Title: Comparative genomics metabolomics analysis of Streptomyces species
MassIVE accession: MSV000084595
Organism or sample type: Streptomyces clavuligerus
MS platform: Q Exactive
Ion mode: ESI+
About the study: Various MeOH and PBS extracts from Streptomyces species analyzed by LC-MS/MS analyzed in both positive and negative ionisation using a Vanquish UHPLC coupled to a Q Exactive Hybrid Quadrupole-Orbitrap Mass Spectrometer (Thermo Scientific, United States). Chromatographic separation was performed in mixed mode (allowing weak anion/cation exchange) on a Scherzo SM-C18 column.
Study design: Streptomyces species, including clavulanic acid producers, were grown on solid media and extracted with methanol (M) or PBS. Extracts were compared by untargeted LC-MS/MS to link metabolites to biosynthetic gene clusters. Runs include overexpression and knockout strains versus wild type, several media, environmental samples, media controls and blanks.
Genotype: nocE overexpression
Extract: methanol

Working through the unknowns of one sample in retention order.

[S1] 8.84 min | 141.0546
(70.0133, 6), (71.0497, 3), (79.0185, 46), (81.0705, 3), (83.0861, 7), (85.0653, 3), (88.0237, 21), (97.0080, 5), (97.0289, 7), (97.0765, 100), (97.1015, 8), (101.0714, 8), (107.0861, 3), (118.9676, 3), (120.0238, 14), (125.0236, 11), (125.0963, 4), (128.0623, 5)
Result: Tentative composition C7H9O3+. Much of the strong signal is not assigned to this ion.

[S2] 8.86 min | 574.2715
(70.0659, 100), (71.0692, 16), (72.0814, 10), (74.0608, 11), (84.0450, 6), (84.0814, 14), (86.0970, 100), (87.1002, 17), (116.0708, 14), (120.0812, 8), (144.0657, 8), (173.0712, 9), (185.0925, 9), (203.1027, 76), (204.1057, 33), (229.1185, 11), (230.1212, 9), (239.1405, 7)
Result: Small ions: 144.0657 C6H10NO3+, 120.0812 C8H10N+, 116.0708 C5H10NO2+, 86.0970 C5H12N+, 84.0814 C5H10N+, 84.0450 C4H6NO+, 72.0814 C4H10N+. Often a marker: 86.0970 (leucine or isoleucine immonium); isomers are possible. Formula: undetermined. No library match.

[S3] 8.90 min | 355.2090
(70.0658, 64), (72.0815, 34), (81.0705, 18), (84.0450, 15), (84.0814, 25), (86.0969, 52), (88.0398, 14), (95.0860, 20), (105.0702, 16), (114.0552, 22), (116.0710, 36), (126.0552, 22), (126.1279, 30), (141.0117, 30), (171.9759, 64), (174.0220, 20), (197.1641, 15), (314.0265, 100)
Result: Small ions: 126.1279 C8H16N+, 126.0552 C6H8NO2+, 116.0710 C5H10NO2+, 114.0552 C5H8NO2+, 105.0702 C8H9+, 95.0860 C7H11+, 88.0398 C3H6NO2+, 86.0969 C5H12N+, 84.0814 C5H10N+, 84.0450 C4H6NO+, 81.0705 C6H9+, 72.0815 C4H10N+, 70.0658 C4H8N+. Often a marker: 86.0969 (leucine or isoleucine immonium), 84.0814 (lysine or pipecolate immonium), 70.0658 (proline immonium); isomers are possible. Formula: undetermined. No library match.
